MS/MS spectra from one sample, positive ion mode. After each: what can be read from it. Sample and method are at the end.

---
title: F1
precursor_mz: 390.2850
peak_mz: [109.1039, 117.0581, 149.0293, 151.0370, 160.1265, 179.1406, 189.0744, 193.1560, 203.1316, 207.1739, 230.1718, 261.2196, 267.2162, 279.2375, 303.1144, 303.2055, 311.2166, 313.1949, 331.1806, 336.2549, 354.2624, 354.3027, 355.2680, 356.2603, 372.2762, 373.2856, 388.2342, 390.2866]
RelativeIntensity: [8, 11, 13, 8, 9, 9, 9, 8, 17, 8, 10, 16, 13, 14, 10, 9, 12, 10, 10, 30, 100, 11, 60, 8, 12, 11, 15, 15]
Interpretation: Tentative composition C20H40NO6+. Estimated probability 0.62. tR 3.9 min.
Fragment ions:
- 189.0744: C8H13O5+
- 207.1739: C14H23O+
- 261.2196: C18H29O+
- 336.2549: C20H34NO3+
- 354.2624: C20H36NO4+
- 372.2762: C20H38NO5+
- 390.2866: C20H40NO6+ (precursor)

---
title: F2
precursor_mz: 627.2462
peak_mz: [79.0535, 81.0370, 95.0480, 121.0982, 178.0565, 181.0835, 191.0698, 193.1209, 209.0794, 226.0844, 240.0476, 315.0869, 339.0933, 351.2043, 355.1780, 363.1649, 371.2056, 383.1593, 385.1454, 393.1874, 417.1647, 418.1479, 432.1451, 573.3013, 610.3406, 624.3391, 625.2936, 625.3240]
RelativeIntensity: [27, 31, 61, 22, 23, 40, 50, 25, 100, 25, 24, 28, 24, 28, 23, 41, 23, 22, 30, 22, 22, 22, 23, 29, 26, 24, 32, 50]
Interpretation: Tentative composition C33H39O12+. A better scan would help confirm this. tR 3.8 min.

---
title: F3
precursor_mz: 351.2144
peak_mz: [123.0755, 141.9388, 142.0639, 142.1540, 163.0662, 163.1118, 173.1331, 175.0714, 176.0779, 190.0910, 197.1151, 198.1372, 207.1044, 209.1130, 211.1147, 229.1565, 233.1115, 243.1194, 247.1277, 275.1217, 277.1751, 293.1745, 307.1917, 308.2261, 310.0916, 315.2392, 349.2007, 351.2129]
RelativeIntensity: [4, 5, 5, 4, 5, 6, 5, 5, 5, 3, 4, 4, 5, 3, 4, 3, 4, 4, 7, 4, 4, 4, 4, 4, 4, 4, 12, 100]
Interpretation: The ion is C20H31O5+. A better scan would help confirm this. tR 4.0 min.

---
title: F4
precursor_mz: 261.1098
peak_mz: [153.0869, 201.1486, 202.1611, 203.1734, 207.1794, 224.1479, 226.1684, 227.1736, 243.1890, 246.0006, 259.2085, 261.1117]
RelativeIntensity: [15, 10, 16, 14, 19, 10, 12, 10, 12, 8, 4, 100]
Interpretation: Tentative composition C15H17O4+. A better scan would help confirm this. tR 4.0 min.

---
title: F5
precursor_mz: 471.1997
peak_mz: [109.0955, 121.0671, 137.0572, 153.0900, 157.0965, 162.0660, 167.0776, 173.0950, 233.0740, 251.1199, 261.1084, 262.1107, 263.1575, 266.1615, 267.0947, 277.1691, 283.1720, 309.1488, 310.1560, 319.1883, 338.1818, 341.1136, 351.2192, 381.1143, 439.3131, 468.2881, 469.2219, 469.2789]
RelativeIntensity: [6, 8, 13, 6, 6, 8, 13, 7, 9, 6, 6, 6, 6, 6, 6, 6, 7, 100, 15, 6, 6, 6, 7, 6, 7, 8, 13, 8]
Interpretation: Tentative composition C26H31O8+. A better scan would help confirm this. Estimated probability 0.81. tR 4.0 min.
Fragment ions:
- 153.0900: C9H13O2+
- 173.0950: C12H13O+
- 309.1488: C20H21O3+
- 319.1883: C19H27O4+

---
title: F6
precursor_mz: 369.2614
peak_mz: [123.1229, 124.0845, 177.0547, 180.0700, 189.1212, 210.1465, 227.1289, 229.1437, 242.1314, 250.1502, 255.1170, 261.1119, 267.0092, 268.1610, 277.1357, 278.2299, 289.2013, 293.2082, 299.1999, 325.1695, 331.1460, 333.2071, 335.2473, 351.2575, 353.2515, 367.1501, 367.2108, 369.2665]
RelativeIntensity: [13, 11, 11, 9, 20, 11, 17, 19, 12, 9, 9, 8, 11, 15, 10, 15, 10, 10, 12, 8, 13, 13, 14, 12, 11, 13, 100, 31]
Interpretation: Tentative composition C21H37O5+. A better scan would help confirm this. Much of the strong signal is not assigned to this ion. tR 4.0 min.

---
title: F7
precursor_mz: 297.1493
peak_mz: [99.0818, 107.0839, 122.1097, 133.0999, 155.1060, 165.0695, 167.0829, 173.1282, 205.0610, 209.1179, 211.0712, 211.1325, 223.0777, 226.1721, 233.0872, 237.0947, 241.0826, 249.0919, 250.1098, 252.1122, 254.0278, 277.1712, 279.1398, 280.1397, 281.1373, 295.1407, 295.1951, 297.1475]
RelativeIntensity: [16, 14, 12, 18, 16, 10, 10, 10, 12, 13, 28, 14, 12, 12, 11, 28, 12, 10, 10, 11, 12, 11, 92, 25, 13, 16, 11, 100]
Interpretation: The ion is C19H21O3+. A better scan would help confirm this. tR 3.8 min.

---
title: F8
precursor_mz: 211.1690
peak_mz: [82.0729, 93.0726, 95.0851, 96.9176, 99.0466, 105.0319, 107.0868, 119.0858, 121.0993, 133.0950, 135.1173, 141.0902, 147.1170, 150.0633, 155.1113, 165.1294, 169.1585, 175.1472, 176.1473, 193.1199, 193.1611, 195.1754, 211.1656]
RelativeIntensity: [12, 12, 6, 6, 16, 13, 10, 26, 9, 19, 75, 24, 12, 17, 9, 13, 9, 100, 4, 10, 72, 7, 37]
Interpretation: The ion is C13H23O2+. A better scan would help confirm this. tR 3.9 min.

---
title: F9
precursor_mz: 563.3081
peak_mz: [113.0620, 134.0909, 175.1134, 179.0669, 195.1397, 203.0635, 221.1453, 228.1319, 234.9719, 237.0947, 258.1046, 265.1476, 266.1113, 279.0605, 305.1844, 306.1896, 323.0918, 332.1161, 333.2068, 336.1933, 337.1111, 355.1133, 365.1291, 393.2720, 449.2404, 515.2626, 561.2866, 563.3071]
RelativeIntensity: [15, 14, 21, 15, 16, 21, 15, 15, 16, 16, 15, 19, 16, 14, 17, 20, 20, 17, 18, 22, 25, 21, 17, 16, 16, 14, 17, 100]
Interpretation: Tentative composition C27H47O12+. A better scan would help confirm this. tR 3.9 min.

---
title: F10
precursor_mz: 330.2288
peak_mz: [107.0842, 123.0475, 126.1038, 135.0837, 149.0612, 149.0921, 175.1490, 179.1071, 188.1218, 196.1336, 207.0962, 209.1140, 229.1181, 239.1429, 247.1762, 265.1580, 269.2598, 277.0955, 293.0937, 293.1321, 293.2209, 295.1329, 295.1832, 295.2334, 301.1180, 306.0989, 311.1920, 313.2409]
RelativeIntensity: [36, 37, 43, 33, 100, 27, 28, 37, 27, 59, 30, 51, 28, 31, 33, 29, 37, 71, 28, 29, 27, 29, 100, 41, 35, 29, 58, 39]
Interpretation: Tentative composition C17H32NO5+. A better scan would help confirm this. Much of the strong signal is not assigned to this ion. tR 3.9 min.

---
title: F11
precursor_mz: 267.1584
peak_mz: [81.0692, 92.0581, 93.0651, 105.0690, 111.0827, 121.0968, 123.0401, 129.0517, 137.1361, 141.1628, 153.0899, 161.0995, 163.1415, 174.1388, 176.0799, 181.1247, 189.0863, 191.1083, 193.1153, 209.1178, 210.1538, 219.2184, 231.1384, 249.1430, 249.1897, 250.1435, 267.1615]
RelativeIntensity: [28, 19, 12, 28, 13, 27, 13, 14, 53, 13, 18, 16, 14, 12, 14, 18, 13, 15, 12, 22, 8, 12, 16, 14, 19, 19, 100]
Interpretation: Neutral losses: 2 H2O to 231.1384. Fragments with one fitting formula: 141.1628 C10H21+. tR 3.8 min.

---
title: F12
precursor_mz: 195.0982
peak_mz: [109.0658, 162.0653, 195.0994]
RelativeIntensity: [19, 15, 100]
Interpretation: Ion C9H16NaO3+, likely [M+Na]+ of C9H16O3; structure open. A better scan would help confirm this. Estimated probability 0.75. tR 3.8 min.
Fragment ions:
- 109.0658: C7H9O+
- 195.0994: C9H16NaO3+ (precursor)
Ranked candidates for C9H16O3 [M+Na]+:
- ethyl 3-oxoheptanoate, CCCCC(=O)CC(=O)OCC (0.12)
- something else (0.88)

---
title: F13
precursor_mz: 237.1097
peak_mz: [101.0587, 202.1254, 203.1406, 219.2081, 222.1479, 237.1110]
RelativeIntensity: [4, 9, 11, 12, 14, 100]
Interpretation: Tentative composition C13H17O4+. A better scan would help confirm this. tR 3.8 min.

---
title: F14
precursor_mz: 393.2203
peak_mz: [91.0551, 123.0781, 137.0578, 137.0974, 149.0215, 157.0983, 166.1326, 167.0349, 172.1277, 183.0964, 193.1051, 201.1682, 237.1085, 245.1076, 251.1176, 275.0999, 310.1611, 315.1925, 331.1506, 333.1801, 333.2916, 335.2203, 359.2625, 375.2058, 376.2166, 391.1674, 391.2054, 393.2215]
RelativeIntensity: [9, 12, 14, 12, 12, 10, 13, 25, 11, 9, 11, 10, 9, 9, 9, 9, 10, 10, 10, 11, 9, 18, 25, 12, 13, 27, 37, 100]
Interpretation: Tentative composition C20H34NaO6+. A better scan would help confirm this. tR 3.8 min.

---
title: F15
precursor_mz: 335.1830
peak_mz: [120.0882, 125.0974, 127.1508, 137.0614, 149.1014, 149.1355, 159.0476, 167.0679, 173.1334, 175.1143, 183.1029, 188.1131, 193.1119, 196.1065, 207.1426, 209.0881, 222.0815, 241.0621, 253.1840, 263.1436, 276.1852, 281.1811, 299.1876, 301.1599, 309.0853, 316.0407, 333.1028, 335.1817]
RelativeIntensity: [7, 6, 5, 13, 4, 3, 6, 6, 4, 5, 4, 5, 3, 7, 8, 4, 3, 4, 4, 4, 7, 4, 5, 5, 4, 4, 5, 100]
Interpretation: Tentative composition C17H28NaO5+. A better scan would help confirm this. tR 3.8 min.

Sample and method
Sample origin: Homo sapiens
Acquired on: maXis
Preparation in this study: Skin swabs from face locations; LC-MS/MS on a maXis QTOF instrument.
Treatment: Colgate facial cleanser
Material: facial skin swab
Time: day 1, 24 hours after first use
Title: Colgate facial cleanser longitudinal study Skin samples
